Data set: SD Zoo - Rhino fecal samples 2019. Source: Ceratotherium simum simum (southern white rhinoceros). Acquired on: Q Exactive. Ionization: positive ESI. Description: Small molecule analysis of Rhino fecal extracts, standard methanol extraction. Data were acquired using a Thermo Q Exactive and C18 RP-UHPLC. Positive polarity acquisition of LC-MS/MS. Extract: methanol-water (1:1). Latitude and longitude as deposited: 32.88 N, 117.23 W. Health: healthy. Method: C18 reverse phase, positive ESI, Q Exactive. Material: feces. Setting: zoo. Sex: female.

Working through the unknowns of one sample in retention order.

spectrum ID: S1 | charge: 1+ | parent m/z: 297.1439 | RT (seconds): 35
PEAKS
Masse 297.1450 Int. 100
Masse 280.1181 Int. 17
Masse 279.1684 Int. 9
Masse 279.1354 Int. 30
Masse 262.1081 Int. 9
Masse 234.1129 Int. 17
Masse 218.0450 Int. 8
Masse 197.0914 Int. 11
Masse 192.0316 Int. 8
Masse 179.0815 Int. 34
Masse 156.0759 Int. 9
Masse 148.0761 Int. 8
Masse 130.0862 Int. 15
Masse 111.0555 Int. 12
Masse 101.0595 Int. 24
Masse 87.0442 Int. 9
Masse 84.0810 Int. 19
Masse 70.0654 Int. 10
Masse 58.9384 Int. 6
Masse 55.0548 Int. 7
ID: Losses from the precursor: NH3 to 280.1181. By mass alone: 130.0862 C6H12NO2+, 111.0555 C5H7N2O+, 101.0595 C5H9O2+, 87.0442 C4H7O2+, 84.0810 C5H10N+, 70.0654 C4H8N+. Possible markers: 84.0810 (lysine or pipecolate immonium), 70.0654 (proline immonium). No formula scored well. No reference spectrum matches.

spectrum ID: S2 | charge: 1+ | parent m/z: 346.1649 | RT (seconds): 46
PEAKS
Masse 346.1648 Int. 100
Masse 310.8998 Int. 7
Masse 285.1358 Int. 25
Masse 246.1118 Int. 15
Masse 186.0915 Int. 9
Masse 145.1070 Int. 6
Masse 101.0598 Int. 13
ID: By mass alone: 101.0598 C5H9O2+. Ranked ion formulas (unconfirmed): C19H24NO5+, score 0.82. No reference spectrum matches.

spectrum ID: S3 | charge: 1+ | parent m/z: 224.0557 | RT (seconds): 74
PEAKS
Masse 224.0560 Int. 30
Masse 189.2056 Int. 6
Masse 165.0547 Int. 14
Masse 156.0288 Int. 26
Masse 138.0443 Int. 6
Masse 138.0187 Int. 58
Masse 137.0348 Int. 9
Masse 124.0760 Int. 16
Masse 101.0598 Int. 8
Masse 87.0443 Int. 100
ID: By mass alone: 87.0443 C4H7O2+. Ranked ion formulas (unconfirmed): C10H10NO5+, score 0.85. The first would be C10H9NO5 as [M+H]+. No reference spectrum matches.

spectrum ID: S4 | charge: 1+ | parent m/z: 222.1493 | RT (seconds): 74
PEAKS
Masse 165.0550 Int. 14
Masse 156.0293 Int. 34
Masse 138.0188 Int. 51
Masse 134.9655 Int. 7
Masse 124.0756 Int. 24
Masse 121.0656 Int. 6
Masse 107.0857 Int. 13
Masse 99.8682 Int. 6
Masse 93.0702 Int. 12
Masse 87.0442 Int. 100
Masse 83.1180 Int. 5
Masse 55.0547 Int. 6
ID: Best ion formula, uncertain: C13H20NO2+. This scan alone may not settle the call.

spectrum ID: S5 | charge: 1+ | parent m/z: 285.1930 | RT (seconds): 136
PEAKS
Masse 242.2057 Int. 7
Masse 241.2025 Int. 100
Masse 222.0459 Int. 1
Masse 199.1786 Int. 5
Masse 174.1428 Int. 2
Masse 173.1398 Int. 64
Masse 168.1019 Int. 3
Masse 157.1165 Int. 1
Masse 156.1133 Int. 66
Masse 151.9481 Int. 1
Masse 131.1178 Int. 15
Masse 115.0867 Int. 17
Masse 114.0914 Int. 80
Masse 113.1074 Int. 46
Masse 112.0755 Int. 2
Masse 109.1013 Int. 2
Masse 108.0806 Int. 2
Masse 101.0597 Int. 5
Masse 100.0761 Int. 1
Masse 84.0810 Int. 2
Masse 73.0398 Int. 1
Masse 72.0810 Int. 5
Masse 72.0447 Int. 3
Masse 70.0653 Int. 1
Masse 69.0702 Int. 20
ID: Losses from the precursor: CO2 to 241.2025. By mass alone: 173.1398 C7H17N4O+, 156.1133 C7H14N3O+, 131.1178 C6H15N2O+, 115.0867 C5H11N2O+, 114.0914 C6H12NO+, 113.1074 C6H13N2+, 72.0810 C4H10N+, 69.0702 C5H9+. No formula scored well. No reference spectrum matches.

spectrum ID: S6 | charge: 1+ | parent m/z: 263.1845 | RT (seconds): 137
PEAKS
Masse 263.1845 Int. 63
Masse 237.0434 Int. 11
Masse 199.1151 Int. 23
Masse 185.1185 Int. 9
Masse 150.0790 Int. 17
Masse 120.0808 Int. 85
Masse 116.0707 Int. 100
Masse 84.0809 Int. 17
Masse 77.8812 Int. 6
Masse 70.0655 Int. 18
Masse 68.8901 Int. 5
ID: Composition C12H24N4NaO+; not identified further. This ion alone may not settle the call.

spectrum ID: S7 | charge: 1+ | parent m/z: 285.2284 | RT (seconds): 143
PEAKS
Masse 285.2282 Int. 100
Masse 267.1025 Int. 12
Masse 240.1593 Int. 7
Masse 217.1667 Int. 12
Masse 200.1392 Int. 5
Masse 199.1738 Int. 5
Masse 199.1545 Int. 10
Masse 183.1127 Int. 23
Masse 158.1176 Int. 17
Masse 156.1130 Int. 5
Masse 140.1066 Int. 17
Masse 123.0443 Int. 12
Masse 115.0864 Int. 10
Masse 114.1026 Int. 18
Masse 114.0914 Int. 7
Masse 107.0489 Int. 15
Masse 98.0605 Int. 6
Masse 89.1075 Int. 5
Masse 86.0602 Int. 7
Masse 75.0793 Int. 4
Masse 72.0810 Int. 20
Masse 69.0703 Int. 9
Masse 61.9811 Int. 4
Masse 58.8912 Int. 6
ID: Losses from the precursor: C5H8 to 217.1667. By mass alone: 158.1176 C8H16NO2+, 140.1066 C8H14NO+, 115.0864 C5H11N2O+, 114.1026 C5H12N3+, 114.0914 C6H12NO+, 86.0602 C4H8NO+, 72.0810 C4H10N+, 69.0703 C5H9+. Ranked ion formulas (unconfirmed): C14H29N4O2+, score 0.36. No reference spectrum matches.

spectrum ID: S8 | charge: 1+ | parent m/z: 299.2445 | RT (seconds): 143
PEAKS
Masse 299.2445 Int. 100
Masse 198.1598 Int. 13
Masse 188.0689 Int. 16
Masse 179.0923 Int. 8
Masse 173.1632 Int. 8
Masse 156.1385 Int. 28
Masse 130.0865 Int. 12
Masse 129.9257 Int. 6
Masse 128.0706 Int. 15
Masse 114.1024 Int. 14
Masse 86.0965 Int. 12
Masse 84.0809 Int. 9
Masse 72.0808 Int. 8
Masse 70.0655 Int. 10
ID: By mass alone: 156.1385 C9H18NO+, 130.0865 C6H12NO2+, 128.0706 C6H10NO2+, 114.1024 C5H12N3+, 86.0965 C5H12N+, 84.0809 C5H10N+, 72.0808 C4H10N+, 70.0655 C4H8N+. Possible markers: 86.0965 (leucine or isoleucine immonium), 84.0809 (lysine or pipecolate immonium), 70.0655 (proline immonium). No formula scored well. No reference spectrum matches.

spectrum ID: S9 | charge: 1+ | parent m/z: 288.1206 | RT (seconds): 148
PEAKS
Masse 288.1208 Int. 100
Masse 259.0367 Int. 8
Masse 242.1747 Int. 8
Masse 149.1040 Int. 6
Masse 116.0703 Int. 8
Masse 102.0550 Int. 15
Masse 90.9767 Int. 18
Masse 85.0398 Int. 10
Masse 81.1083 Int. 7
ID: Best ion formula, uncertain: C14H19NNaO4+. This ion alone may not settle the call.

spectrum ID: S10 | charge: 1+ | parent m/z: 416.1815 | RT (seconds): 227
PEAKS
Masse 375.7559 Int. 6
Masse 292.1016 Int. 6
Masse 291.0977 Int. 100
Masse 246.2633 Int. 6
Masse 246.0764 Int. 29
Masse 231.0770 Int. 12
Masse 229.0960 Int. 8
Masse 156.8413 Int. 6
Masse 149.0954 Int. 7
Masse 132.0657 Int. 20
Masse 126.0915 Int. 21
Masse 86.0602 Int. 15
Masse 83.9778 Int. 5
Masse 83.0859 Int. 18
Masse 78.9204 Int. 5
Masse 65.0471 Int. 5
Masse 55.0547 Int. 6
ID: By mass alone: 132.0657 C5H10NO3+, 126.0915 C7H12NO+, 86.0602 C4H8NO+, 83.0859 C6H11+, 55.0547 C4H7+. Ranked ion formulas (unconfirmed): C21H26N3O6+, score 0.84. The first would be C21H25N3O6 as [M+H]+. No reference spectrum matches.

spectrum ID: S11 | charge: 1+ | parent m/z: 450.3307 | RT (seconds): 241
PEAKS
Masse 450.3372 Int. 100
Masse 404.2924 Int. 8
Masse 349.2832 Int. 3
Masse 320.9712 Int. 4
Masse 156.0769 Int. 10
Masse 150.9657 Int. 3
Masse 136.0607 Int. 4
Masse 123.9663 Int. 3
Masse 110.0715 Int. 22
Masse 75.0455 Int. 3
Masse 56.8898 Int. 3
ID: By mass alone: 156.0769 C6H10N3O2+, 110.0715 C5H8N3+. Possible markers: 110.0715 (histidine immonium). No formula scored well. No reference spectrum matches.

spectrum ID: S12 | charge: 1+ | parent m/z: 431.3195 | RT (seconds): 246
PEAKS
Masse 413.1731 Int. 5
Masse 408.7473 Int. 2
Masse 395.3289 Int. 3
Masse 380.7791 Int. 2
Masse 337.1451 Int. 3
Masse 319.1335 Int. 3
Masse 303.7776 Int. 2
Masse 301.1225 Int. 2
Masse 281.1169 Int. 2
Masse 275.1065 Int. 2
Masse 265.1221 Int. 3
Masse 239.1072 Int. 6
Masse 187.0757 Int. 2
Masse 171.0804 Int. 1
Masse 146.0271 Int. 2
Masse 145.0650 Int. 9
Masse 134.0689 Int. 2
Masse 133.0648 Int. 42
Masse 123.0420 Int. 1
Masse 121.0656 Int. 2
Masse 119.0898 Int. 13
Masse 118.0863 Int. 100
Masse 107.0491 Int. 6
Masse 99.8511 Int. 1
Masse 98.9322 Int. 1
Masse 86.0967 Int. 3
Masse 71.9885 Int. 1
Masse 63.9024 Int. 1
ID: By mass alone: 118.0863 C5H12NO2+, 107.0491 C7H7O+. No formula scored well. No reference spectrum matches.

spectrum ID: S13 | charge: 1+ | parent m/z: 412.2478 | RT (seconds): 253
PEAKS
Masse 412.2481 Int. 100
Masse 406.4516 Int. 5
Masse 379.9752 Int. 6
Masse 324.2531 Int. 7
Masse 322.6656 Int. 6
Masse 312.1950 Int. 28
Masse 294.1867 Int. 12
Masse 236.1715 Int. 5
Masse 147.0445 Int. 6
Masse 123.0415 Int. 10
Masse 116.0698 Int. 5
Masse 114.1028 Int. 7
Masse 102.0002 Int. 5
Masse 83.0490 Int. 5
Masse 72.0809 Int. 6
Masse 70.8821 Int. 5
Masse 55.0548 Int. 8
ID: By mass alone: 114.1028 C5H12N3+, 83.0490 C5H7O+, 72.0809 C4H10N+, 55.0548 C4H7+. No formula scored well. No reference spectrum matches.

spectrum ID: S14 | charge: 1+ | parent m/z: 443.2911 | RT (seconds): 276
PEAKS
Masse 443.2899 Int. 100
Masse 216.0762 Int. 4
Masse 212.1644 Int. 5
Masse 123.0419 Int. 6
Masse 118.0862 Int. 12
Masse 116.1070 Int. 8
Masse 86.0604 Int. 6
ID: Best ion formula, uncertain: C29H40NaO2+. This ion alone may not settle the call.
